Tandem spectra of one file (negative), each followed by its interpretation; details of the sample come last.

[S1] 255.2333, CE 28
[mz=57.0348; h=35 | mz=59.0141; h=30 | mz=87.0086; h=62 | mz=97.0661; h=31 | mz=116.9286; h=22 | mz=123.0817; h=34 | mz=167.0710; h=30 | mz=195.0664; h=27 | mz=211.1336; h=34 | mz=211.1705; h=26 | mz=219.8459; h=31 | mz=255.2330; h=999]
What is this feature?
Ion C16H31O2-, likely [M-H]- of C16H32O2; structure open. The spectrum may be mixed. Retention 198 s.

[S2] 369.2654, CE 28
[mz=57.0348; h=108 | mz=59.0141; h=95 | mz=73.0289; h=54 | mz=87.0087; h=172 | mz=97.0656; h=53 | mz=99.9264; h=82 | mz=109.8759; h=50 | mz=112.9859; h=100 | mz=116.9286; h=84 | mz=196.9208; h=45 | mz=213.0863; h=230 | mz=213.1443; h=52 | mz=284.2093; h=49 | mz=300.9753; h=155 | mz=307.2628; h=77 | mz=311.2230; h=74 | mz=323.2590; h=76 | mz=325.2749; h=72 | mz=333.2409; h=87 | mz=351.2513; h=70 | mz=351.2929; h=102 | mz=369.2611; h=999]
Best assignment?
Losses from the precursor: CO2 to 325.2749, CH2O2 to 323.2590. Low-mass fragments fit 87.0087 C3H3O3-, 73.0289 C3H5O2-, 59.0141 C2H3O2-, 57.0348 C3H5O-. No confident formula. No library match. The spectrum may be mixed. Retention 198 s.

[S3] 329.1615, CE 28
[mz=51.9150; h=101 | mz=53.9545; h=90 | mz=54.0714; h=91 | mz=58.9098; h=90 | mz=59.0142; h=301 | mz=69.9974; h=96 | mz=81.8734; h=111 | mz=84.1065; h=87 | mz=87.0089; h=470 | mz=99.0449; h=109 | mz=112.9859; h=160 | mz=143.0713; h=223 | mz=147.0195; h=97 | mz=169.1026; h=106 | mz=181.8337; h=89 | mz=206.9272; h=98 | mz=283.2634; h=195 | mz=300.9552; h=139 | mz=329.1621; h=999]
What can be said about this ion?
Ion formula probably C16H25O7-. The spectrum may be mixed. Retention 199 s.

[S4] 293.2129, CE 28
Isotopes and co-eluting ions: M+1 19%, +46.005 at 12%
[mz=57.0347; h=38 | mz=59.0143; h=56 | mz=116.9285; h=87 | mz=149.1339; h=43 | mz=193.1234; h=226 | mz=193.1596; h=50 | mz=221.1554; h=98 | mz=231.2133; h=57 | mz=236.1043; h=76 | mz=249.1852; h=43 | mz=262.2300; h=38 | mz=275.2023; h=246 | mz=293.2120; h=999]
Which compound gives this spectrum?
A weak lead: FA 18:3;O, C18H30O3, [M-H]-. Retention 199 s.
Annotated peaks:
  57.0347 = C3H5O-
  59.0143 = C2H3O2-
  149.1339 = C11H17- (C7H12O3 lost)
  193.1234 = C12H17O2- (C6H12O lost)
  193.1596 = C13H21O- (C5H8O2 lost)
  221.1554 = C14H21O2- (C4H8O lost)
  275.2023 = C18H27O2- (H2O lost)
  293.2120 = precursor

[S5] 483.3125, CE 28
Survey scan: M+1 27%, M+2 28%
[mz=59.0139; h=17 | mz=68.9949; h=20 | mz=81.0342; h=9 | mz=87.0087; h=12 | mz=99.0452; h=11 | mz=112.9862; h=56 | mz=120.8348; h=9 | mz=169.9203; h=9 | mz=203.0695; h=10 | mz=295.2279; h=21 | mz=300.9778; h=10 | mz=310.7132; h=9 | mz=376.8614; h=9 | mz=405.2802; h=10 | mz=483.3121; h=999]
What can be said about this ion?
Composition C30H43O5-; not identified further. This scan alone may not settle the call. Retention 200 s.

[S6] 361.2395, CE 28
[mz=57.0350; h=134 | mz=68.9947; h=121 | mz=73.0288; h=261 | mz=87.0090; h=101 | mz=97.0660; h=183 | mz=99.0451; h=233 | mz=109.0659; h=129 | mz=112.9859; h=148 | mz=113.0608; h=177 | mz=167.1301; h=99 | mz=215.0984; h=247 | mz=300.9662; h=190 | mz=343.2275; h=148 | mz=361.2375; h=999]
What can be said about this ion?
Ion C22H33O4-, likely [M-H]- of C22H34O4; structure open. This scan alone may not settle the call. The spectrum may be mixed. Retention 200 s.
Annotated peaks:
  57.0350 = C3H5O-
  73.0288 = C3H5O2-
  87.0090 = C3H3O3-
  97.0660 = C6H9O-
  99.0451 = C5H7O2-
  109.0659 = C7H9O-
  113.0608 = C6H9O2-
  343.2275 = C22H31O3- (H2O lost)
  361.2375 = precursor

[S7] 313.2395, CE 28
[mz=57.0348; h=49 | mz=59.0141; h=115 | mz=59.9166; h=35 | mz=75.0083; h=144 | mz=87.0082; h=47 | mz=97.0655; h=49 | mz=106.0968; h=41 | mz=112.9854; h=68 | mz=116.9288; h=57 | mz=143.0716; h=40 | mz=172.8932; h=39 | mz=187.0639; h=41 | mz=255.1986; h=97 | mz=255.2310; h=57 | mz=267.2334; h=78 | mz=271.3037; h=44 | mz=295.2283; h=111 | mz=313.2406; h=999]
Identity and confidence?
Ion formula probably C18H33O4-. The spectrum may be mixed. Retention 200 s.
Annotated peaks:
  57.0348 = C3H5O-
  59.0141 = C2H3O2-
  75.0083 = C2H3O3-
  87.0082 = C3H3O3-
  97.0655 = C6H9O-
  143.0716 = C7H11O3- (C11H22O lost)
  267.2334 = C17H31O2- (CH2O2 lost)
  295.2283 = C18H31O3- (H2O lost)
  313.2406 = precursor

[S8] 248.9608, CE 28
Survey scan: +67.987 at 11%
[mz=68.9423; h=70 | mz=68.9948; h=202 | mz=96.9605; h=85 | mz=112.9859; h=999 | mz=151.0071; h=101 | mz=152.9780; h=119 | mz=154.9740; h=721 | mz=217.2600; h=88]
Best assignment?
Likely inorganic or metal-containing ion. Retention 200 s.

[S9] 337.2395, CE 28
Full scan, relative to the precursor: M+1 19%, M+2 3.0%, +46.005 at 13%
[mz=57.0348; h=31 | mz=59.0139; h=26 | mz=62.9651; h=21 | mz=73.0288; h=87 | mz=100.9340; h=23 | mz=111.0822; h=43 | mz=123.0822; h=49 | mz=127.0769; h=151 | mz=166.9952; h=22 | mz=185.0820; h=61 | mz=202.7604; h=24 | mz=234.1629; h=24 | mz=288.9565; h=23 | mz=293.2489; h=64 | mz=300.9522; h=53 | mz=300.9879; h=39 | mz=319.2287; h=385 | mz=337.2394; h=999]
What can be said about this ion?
A weak lead: FA 20:3;O2, C20H34O4, [M-H]-. Retention 201 s.
Annotated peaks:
  57.0348 = C3H5O-
  59.0139 = C2H3O2-
  73.0288 = C3H5O2-
  111.0822 = C7H11O-
  123.0822 = C8H11O-
  127.0769 = C7H11O2-
  185.0820 = C9H13O4- (C11H20 lost)
  293.2489 = C19H33O2- (CO2 lost)
  319.2287 = C20H31O3- (H2O lost)
  337.2394 = precursor

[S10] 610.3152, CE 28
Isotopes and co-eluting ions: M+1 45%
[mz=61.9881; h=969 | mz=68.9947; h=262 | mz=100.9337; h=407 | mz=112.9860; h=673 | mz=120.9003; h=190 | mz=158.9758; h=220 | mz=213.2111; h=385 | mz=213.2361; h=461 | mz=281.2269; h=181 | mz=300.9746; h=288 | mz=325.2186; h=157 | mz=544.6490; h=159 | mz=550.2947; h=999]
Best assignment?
Ion formula probably C31H49NO9P-. Retention 201 s.
Annotated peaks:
  281.2269 = C21H29-
  325.2186 = C22H29O2-
  550.2947 = C29H45NO7P- (C2H4O2 lost)

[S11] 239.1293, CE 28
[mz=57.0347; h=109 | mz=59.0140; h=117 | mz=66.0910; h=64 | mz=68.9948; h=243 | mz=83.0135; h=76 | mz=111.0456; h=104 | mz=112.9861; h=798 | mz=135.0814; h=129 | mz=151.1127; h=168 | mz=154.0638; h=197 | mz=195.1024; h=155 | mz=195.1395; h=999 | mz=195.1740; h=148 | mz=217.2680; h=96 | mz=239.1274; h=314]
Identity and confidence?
Ion formula probably C13H19O4-. The spectrum may be mixed. Retention 202 s.
Annotated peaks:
  57.0347 = C3H5O- (C10H14O3 lost)
  59.0140 = C2H3O2- (C11H16O2 lost)
  83.0135 = C4H3O2- (C9H16O2 lost)
  111.0456 = C6H7O2- (C7H12O2 lost)
  135.0814 = C9H11O- (C4H8O3 lost)
  151.1127 = C10H15O- (C3H4O3 lost)
  154.0638 = C8H10O3-•
  195.1024 = C11H15O3- (C2H4O lost)
  195.1395 = C12H19O2- (CO2 lost)
  239.1274 = precursor

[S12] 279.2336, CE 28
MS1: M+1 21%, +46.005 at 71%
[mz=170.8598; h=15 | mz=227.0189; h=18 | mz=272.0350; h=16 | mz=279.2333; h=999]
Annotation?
Ion formula probably C18H31O2-. Retention 202 s.

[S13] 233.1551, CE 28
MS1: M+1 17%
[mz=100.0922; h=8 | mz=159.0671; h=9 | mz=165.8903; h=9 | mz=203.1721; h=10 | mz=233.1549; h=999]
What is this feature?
Ion formula probably C15H21O2-. Retention 202 s.

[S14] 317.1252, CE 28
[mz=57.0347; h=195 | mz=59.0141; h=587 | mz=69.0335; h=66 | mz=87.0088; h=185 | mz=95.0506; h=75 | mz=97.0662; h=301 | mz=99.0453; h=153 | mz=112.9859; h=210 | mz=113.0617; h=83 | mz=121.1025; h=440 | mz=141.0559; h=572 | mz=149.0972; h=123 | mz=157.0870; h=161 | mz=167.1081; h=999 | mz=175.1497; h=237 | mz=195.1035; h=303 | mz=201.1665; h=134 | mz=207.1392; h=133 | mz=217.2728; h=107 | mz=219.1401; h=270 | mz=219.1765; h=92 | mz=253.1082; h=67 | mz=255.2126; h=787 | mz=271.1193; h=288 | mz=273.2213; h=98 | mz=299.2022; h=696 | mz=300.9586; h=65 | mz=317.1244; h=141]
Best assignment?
Ion formula probably C14H21O8-. This ion alone may not settle the call. The spectrum may be mixed. Retention 203 s.
Annotated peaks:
  57.0347 = C3H5O-
  59.0141 = C2H3O2-
  87.0088 = C3H3O3-
  95.0506 = C6H7O-
  97.0662 = C6H9O-
  99.0453 = C5H7O2-
  113.0617 = C6H9O2-
  121.1025 = C9H13- (C5H8O8 lost)
  141.0559 = C7H9O3- (C7H12O5 lost)
  149.0972 = C10H13O- (C4H8O7 lost)
  157.0870 = C8H13O3- (C6H8O5 lost)
  167.1081 = C10H15O2- (C4H6O6 lost)
  195.1035 = C11H15O3- (C3H6O5 lost)
  253.1082 = C13H17O5- (CH2O2 + H2O lost)
  271.1193 = C13H19O6- (CH2O2 lost)
  317.1244 = precursor

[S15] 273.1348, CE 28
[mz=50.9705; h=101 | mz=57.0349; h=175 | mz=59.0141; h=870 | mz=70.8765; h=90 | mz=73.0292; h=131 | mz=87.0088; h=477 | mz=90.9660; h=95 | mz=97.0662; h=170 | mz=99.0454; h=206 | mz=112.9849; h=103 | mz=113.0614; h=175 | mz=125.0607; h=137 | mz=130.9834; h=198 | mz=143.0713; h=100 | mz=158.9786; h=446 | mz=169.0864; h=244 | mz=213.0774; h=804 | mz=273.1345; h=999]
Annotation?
Ion formula probably C13H21O6-. The spectrum may be mixed. Retention 203 s.
Annotated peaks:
  57.0349 = C3H5O-
  59.0141 = C2H3O2-
  73.0292 = C3H5O2-
  87.0088 = C3H3O3- (C10H18O3 lost)
  97.0662 = C6H9O- (C7H12O5 lost)
  99.0454 = C5H7O2- (C8H14O4 lost)
  113.0614 = C6H9O2- (C7H12O4 lost)
  125.0607 = C7H9O2- (C6H12O4 lost)
  143.0713 = C7H11O3- (C6H10O3 lost)
  169.0864 = C9H13O3- (C4H8O3 lost)
  213.0774 = C10H13O5- (C3H8O lost)
  273.1345 = precursor

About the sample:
Organism: Mus musculus
MS platform: Thermo Q Exactive HF hybrid Orbitrap
Material: liver
Medium: standard chow diet
Dataset: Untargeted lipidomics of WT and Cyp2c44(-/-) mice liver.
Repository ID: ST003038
